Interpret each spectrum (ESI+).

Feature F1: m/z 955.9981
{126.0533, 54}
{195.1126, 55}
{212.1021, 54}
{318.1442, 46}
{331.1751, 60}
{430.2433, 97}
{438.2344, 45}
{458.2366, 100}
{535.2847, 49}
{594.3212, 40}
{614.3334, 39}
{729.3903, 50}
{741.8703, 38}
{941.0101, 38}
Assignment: No confident match or formula. Retention time: 4.3 min.

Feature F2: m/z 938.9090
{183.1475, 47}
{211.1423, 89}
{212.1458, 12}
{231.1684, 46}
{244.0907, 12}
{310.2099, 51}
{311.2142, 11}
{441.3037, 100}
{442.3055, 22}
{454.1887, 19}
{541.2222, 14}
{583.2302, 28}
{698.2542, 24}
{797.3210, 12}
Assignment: Unassigned. Retention time: 4.2 min.

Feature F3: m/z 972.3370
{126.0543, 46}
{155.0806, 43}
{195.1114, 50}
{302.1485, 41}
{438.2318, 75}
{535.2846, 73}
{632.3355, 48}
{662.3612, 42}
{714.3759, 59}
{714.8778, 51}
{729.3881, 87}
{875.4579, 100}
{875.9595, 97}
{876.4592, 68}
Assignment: Not annotated. Retention time: 4.4 min.

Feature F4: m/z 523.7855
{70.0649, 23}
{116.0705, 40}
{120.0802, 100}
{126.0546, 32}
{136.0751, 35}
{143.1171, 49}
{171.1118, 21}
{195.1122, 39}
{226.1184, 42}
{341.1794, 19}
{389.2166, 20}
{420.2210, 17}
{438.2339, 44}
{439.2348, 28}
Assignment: Low-mass fragments fit 116.0705 C5H10NO2+, 70.0649 C4H8N+. Retention time: 3.8 min.

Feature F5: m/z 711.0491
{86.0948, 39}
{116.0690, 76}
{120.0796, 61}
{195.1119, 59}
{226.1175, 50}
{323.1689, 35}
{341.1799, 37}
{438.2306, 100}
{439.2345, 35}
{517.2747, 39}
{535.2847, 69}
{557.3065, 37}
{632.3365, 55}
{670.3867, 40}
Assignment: Low-mass fragments fit 116.0690 C5H10NO2+, 86.0948 C5H12N+. Retention time: 4.1 min.

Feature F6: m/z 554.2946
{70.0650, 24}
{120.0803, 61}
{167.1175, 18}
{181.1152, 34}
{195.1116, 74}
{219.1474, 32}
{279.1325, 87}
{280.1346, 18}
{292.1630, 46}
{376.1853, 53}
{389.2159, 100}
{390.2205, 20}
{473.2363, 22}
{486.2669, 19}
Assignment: Low-mass fragments fit 70.0650 C4H8N+. Retention time: 3.7 min.

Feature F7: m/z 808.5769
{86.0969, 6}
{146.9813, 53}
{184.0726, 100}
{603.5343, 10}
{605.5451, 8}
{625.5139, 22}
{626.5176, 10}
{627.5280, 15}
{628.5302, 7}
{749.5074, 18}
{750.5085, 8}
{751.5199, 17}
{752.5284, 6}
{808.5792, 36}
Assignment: Tentative composition C44H82NNaO8P+. What was isolated is the M+2 isotope of that ion. (p = 0.56). Retention time: 7.5 min.

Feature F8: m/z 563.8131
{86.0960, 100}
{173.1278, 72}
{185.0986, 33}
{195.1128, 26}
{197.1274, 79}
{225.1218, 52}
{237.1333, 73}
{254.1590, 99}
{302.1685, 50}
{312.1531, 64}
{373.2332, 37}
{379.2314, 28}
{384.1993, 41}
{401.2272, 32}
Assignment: Low-mass fragments fit 86.0960 C5H12N+. Retention time: 4.4 min.

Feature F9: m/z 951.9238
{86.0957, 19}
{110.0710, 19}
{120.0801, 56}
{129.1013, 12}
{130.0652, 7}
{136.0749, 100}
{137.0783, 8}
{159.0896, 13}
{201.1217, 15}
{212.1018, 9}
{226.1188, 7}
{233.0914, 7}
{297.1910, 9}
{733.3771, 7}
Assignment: Low-mass fragments fit 86.0957 C5H12N+. Retention time: 5.0 min.

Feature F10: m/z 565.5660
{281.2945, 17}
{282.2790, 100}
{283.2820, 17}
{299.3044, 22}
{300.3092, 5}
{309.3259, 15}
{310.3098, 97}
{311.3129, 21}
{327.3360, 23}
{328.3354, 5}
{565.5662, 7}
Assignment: [M+H]+ of C36H72N2O2; probably N-[2-(hexadecanoylamino)ethyl]octadecanamide, CCCCCCCCCCCCCCCCCC(=O)NCCNC(=O)CCCCCCCCCCCCCCC or a near isomer. Class: Fatty Acyls. (p = 0.73). Retention time: 9.7 min.
Ranked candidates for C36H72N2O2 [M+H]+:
N-[2-(hexadecanoylamino)ethyl]octadecanamide, CCCCCCCCCCCCCCCCCC(=O)NCCNC(=O)CCCCCCCCCCCCCCC (0.73)
other (0.27)
Peaks:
565.5662 precursor
327.3360 C20H43N2O+
310.3098 C20H40NO+
309.3259 C20H41N2+
299.3044 C18H39N2O+
282.2790 C18H36NO+
281.2945 C18H37N2+

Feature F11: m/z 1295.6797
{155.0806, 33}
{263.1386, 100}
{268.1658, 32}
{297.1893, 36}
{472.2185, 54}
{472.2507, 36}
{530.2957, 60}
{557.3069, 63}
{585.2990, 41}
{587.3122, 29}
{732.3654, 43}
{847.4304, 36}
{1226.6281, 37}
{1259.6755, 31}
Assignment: Unassigned. Retention time: 4.5 min.

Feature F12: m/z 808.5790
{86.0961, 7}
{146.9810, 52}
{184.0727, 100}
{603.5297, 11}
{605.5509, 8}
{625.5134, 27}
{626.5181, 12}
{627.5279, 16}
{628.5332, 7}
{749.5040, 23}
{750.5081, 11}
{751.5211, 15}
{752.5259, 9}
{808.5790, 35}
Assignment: Tentative composition C44H82NNaO8P+. What was isolated is the M+2 isotope of that ion. (p = 0.63). Retention time: 7.6 min.

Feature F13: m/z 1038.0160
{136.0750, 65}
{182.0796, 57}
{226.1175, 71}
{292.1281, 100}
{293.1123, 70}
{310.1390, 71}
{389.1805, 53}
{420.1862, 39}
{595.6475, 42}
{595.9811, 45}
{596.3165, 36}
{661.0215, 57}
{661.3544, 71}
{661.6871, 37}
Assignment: Not annotated. Retention time: 3.9 min.

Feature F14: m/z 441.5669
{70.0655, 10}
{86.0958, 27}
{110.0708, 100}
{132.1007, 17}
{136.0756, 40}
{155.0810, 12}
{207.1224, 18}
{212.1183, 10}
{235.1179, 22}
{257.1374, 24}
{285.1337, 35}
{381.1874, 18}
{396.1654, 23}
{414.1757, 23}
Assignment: Low-mass fragments fit 86.0958 C5H12N+, 70.0655 C4H8N+. Retention time: 4.1 min.

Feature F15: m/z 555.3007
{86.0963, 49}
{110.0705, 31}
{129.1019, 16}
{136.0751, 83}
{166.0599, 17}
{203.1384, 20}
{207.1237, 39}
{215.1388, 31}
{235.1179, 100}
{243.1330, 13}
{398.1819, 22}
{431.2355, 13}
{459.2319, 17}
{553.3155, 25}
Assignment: Low-mass fragments fit 86.0963 C5H12N+. Retention time: 3.9 min.

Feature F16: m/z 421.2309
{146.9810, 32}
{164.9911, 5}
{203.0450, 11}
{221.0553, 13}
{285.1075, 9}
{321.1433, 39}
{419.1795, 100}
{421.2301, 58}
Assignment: The ion is C18H39NaO7P+. Retention time: 6.8 min.

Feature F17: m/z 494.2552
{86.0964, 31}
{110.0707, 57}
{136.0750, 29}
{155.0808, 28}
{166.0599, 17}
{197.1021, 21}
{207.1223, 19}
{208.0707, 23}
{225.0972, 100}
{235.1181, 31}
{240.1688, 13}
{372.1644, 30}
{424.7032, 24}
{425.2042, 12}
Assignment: Low-mass fragments fit 86.0964 C5H12N+. Retention time: 3.9 min.

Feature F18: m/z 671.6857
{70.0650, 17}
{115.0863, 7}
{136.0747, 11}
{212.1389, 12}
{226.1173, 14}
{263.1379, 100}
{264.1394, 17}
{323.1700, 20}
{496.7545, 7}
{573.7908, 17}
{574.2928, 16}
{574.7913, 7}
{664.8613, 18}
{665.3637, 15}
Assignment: Low-mass fragments fit 115.0863 C5H11N2O+, 70.0650 C4H8N+. Retention time: 4.0 min.

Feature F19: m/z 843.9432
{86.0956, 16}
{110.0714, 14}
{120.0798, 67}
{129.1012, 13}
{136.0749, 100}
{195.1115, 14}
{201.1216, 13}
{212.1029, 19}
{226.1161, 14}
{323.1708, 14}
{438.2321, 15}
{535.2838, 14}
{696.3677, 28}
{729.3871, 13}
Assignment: Low-mass fragments fit 86.0956 C5H12N+. Retention time: 4.6 min.

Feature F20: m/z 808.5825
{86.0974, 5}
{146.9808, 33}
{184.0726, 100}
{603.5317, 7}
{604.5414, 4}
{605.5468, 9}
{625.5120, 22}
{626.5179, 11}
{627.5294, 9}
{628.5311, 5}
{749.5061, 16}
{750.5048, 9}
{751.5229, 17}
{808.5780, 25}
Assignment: Tentative composition C44H84NNaO8P+. This ion alone may not settle the call. (p = 0.71). Retention time: 7.2 min.
Peaks:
808.5780 precursor
751.5229 C41H77NaO8P+ (loss of C3H7N)
750.5048 C40H74NNaO8P+ (loss of C4H10)
749.5061 C41H75NaO8P+ (loss of C3H9N)
146.9808 C2H5NaO4P+
86.0974 C5H12N+

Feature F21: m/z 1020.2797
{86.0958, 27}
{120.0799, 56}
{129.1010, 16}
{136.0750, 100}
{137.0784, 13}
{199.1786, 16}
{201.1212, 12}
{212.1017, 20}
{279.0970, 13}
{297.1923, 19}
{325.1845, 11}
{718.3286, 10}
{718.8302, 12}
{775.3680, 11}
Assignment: Low-mass fragments fit 86.0958 C5H12N+. Retention time: 4.8 min.

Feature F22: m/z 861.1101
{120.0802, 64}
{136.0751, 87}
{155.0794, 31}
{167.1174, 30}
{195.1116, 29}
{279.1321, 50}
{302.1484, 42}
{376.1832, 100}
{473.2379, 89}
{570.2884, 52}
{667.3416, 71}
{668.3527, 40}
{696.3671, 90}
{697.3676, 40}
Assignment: Unknown. Retention time: 4.5 min.

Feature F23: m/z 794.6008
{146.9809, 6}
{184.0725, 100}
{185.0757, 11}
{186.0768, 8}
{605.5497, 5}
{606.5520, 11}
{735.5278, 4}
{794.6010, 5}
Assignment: A weak lead: PC O-38:5, C46H84NO7P, [M+H]+. A better scan would help confirm this. (p = 0.63). Retention time: 8.2 min.
Peaks:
794.6010 precursor
735.5278 C43H76O7P+ (loss of C3H9N)
606.5520 C35H77NO4P+ (loss of C11H8O3)
605.5497 C39H73O4+ (loss of C7H12NO3P)
184.0725 C5H15NO4P+

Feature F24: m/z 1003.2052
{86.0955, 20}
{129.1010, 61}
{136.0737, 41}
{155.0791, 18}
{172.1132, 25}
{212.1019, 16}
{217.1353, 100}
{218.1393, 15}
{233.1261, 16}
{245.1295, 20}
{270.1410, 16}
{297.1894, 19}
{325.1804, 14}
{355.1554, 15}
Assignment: Low-mass fragments fit 86.0955 C5H12N+. Retention time: 4.3 min.

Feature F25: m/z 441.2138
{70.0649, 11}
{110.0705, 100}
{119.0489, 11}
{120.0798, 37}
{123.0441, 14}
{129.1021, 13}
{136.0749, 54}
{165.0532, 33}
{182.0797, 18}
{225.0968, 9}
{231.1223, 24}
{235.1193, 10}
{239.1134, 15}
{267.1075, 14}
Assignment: Formula candidates: C23H29N4O5+, score 0.18. Low-mass fragments fit 70.0649 C4H8N+. Retention time: 3.4 min.

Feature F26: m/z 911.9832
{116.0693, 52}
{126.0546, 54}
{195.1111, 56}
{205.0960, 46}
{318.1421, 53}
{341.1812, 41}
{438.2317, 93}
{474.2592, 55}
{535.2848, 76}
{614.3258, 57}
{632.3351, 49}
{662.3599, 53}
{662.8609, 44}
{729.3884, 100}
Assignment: Low-mass fragments fit 116.0693 C5H10NO2+. Retention time: 4.3 min.

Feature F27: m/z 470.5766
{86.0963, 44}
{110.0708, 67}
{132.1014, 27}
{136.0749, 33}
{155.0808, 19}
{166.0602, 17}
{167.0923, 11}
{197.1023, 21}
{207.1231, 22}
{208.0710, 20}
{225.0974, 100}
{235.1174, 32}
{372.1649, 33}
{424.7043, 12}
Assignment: Low-mass fragments fit 86.0963 C5H12N+. Retention time: 4.0 min.

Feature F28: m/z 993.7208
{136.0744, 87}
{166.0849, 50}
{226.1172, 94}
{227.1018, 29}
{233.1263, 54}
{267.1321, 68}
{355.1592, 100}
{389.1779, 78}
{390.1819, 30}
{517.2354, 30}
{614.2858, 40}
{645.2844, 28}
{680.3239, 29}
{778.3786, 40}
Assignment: No annotation. Retention time: 4.3 min.

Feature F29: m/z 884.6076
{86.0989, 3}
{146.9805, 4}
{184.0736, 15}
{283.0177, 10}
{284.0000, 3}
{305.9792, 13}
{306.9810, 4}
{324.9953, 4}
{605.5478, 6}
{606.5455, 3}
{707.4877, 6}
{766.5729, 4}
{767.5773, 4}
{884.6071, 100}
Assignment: Tentative composition C48H87NO11P+. A better scan would help confirm this. (p = 0.71). Retention time: 9.5 min.
Peaks:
884.6071 precursor
707.4877 C37H72O10P+ (loss of C11H15NO)
606.5455 C38H72NO4+

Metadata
Organism: Homo sapiens
MS platform: maXis
Preparation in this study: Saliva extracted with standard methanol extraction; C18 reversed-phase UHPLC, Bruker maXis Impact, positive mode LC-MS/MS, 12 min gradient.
Time: time point 5
Extract: methanol
Material: saliva
Project: SEED - Saliva Metabolomics
